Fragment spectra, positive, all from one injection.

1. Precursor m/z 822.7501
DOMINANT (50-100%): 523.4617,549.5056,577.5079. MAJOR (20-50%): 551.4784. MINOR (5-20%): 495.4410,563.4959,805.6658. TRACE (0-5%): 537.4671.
Composition C51H100NO6+; not identified further. Eluted at 4277 s.

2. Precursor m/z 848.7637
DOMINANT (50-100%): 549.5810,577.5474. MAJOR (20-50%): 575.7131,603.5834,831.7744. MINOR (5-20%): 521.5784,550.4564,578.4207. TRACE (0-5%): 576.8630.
Ion formula probably C53H102NO6+. This scan alone may not settle the call. Eluted at 4279 s.

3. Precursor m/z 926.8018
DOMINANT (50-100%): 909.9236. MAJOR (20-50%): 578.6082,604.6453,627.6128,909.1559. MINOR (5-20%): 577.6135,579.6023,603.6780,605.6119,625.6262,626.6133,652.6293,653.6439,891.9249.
Ion formula probably C59H106NO6+. The selected precursor is its M+2 isotope peak. Eluted at 4280 s.

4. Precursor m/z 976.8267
DOMINANT (50-100%): 959.8804. MAJOR (20-50%): 629.6068 [C39H81O5+],631.5691,655.6167 [C48H79+]. MINOR (5-20%): 625.5572 [C45H71N+•],627.5898 [C39H79O5+],649.5408,651.5828,653.6003 [C48H77+],657.6204,675.5478,677.5887,703.6769,941.8560.
Ion formula probably C63H110NO6+. This scan alone may not settle the call. (p = 0.80). Eluted at 4303 s.

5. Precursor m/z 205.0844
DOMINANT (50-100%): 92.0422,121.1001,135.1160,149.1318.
Ion formula probably C12H13O3+. This scan alone may not settle the call. Eluted at 4313 s.

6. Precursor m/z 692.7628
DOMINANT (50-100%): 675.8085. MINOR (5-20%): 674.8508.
Reads as inorganic or metal-containing ion. This scan alone may not settle the call. (p = 0.62). Eluted at 4314 s.

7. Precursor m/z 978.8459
DOMINANT (50-100%): 608.6685 [C41H86NO+],609.6709. MAJOR (20-50%): 95.0849 [C7H11+],109.1006 [C8H13+],119.0850 [C9H11+],121.1006 [C9H13+],131.0851 [C10H11+],135.1164 [C10H15+],629.5479 [C41H73O4+],631.5641 [C41H75O4+],679.5639 [C45H75O4+]. MINOR (5-20%): 93.0693 [C7H9+],105.0692 [C8H9+],145.1005 [C11H13+].
Ion formula probably C63H112NO6+. (p = 0.65). Eluted at 4327 s.

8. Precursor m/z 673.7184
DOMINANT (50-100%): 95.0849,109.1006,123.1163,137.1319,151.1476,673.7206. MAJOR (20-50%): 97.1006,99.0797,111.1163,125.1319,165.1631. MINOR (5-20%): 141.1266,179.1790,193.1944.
Ranked ion formulas (unconfirmed): C47H93O+, score 0.77. Top candidate: [M+H]+ of C47H92O. Assuming C47H93O+: main product ions: 193.1944 C14H25+, 179.1790 C13H23+, 165.1631 C12H21+, 151.1476 C11H19+, 141.1266 C9H17O+, 137.1319 C10H17+, 125.1319 C9H17+, 123.1163 C9H15+, 111.1163 C8H15+, 109.1006 C8H13+, 99.0797 C6H11O+, 97.1006 C7H13+, 95.0849 C7H11+. Eluted at 4341 s.

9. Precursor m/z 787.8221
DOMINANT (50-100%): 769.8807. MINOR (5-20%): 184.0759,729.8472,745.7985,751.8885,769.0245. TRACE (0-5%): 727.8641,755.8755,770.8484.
Ion formula probably C54H107O2+. This ion alone may not settle the call. Some main peaks are unassigned, so the spectrum may be mixed. Eluted at 4352 s.

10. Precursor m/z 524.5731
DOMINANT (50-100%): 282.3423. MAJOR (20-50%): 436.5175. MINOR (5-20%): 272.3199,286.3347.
Composition C35H74NO+; not identified further. This scan alone may not settle the call. Some main peaks are unassigned, so the spectrum may be mixed. Eluted at 4360 s.

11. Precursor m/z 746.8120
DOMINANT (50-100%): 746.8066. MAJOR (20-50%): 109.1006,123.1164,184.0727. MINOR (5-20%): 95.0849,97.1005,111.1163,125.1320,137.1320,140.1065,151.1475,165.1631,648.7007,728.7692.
Fragments with one fitting formula: 165.1631 C12H21+, 151.1475 C11H19+, 140.1065 C8H14NO+, 137.1320 C10H17+, 125.1320 C9H17+, 123.1164 C9H15+, 111.1163 C8H15+, 109.1006 C8H13+, 97.1005 C7H13+, 95.0849 C7H11+. Eluted at 4363 s.

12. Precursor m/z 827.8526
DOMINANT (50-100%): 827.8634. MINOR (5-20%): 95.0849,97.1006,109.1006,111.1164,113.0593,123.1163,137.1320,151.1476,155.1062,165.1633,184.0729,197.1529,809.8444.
Mass differences fit H2O to 809.8444. Fragments with one fitting formula: 165.1633 C12H21+, 155.1062 C9H15O2+, 151.1476 C11H19+, 137.1320 C10H17+, 123.1163 C9H15+, 113.0593 C6H9O2+, 111.1164 C8H15+, 109.1006 C8H13+, 97.1006 C7H13+, 95.0849 C7H11+. Eluted at 4374 s.

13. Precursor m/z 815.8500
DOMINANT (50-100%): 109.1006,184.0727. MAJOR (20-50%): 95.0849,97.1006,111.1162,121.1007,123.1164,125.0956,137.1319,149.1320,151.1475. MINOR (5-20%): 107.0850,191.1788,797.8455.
Fragments with one fitting formula: 151.1475 C11H19+, 149.1320 C11H17+, 137.1319 C10H17+, 125.0956 C8H13O+, 123.1164 C9H15+, 121.1007 C9H13+, 111.1162 C8H15+, 109.1006 C8H13+, 107.0850 C8H11+, 97.1006 C7H13+, 95.0849 C7H11+. Eluted at 4376 s.

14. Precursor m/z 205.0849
DOMINANT (50-100%): 149.0588 [C9H9O2+ loss of C3H4O],157.0280,195.8184,205.0883.
Ion formula probably C12H13O3+. (p = 0.82). Eluted at 4379 s.

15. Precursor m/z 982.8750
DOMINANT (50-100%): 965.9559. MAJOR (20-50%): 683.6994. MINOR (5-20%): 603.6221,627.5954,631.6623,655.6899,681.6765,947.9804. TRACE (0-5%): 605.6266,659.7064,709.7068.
Ion formula probably C63H116NO6+. Some main peaks are unassigned, so the spectrum may be mixed. Eluted at 4383 s.

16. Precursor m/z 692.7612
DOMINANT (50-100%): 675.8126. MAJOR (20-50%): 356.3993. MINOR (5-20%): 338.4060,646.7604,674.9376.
Reads as inorganic or metal-containing ion. This scan alone may not settle the call. (p = 0.78). Eluted at 4386 s.

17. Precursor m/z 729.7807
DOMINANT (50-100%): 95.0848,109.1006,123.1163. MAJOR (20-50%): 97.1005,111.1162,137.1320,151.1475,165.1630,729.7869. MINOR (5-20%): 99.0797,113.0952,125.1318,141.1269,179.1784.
Ranked ion formulas (unconfirmed): C51H101O+, score 0.89. Top candidate: [M+H]+ of C51H100O. Assuming C51H101O+: fragment formulas: 179.1784 C13H23+, 165.1630 C12H21+, 151.1475 C11H19+, 141.1269 C9H17O+, 137.1320 C10H17+, 125.1318 C9H17+, 123.1163 C9H15+, 113.0952 C7H13O+, 111.1162 C8H15+, 109.1006 C8H13+, 99.0797 C6H11O+, 97.1005 C7H13+, 95.0848 C7H11+. Eluted at 4392 s.

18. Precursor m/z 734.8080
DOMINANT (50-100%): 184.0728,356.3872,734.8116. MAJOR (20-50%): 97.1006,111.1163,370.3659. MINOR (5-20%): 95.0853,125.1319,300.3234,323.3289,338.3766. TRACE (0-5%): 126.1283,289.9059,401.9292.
Fragments with one fitting formula: 125.1319 C9H17+, 111.1163 C8H15+, 97.1006 C7H13+, 95.0853 C7H11+. Eluted at 4396 s.

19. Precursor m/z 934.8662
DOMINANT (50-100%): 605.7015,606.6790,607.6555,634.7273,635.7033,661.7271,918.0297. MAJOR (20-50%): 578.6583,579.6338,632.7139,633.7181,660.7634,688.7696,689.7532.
Ion formula probably C59H114NO6+. The selected precursor is its M+2 isotope peak. Eluted at 4405 s.

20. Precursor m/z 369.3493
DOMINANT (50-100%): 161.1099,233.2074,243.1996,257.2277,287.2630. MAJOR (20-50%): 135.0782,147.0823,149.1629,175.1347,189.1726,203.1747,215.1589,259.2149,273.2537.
Composition C27H45+; not identified further. This scan alone may not settle the call. Some main peaks are unassigned, so the spectrum may be mixed. Eluted at 4408 s.

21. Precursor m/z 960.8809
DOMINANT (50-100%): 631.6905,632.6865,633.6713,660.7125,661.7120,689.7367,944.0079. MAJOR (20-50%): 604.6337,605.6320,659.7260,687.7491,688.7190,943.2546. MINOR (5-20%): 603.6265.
Ion formula probably C61H116NO6+. The selected precursor is its M+2 isotope peak. Eluted at 4412 s.

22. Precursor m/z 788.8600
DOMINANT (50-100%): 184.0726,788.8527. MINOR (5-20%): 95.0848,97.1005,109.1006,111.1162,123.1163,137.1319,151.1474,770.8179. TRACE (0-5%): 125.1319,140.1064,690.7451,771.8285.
Fragments with one fitting formula: 151.1474 C11H19+, 140.1064 C8H14NO+, 137.1319 C10H17+, 125.1319 C9H17+, 123.1163 C9H15+, 111.1162 C8H15+, 109.1006 C8H13+, 97.1005 C7H13+, 95.0848 C7H11+. Eluted at 4418 s.

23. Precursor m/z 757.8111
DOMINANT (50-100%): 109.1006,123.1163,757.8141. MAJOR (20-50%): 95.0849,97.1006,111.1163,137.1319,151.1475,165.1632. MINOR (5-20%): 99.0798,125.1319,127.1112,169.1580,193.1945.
Ranked ion formulas (unconfirmed): C53H105O+, score 0.82. Top candidate: [M+H]+ of C53H104O. Assuming C53H105O+: main product ions: 193.1945 C14H25+, 169.1580 C11H21O+, 165.1632 C12H21+, 151.1475 C11H19+, 137.1319 C10H17+, 127.1112 C8H15O+, 125.1319 C9H17+, 123.1163 C9H15+, 111.1163 C8H15+, 109.1006 C8H13+, 99.0798 C6H11O+, 97.1006 C7H13+, 95.0849 C7H11+. Eluted at 4428 s.

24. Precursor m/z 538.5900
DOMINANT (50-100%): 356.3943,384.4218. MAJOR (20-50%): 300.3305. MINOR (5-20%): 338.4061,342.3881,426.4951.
Composition C36H76NO+; not identified further. This scan alone may not settle the call. Some main peaks are unassigned, so the spectrum may be mixed. Eluted at 4430 s.

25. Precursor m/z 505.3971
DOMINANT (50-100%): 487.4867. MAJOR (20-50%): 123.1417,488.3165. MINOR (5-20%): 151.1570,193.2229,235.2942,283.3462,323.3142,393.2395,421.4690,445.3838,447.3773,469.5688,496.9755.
Ion formula probably C30H53N2O4+. This scan alone may not settle the call. Eluted at 4433 s.

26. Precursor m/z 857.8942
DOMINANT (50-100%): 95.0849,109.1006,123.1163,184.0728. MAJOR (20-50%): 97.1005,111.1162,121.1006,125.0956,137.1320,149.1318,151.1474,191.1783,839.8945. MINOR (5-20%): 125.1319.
Fragments with one fitting formula: 151.1474 C11H19+, 149.1318 C11H17+, 137.1320 C10H17+, 125.1319 C9H17+, 125.0956 C8H13O+, 123.1163 C9H15+, 121.1006 C9H13+, 111.1162 C8H15+, 109.1006 C8H13+, 97.1005 C7H13+, 95.0849 C7H11+. Eluted at 4435 s.

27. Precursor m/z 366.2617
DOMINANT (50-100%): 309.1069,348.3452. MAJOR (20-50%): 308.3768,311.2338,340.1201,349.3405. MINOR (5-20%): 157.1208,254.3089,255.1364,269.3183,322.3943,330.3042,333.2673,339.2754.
Ion formula probably C21H36NO4+. Some main peaks are unassigned, so the spectrum may be mixed. Eluted at 4449 s.

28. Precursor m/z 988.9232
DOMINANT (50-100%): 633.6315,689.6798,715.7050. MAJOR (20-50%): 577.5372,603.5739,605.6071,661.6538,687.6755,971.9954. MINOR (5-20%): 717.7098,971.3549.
Ion formula probably C63H122NO6+. Eluted at 4469 s.

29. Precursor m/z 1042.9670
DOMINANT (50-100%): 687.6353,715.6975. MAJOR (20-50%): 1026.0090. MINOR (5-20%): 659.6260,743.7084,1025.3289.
Ion formula probably C67H128NO6+. Eluted at 4500 s.

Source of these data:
Organism: Homo sapiens
MS platform: LTQ Orbitrap Velos
Sample: time: 48 h; method: lipidomics, positive mode, HSS T3 column, LTQ Orbitrap Velos; treatment: mock infection; extract: MPLEx chloroform phase (lipids); material: primary human microvascular endothelial cells
Project: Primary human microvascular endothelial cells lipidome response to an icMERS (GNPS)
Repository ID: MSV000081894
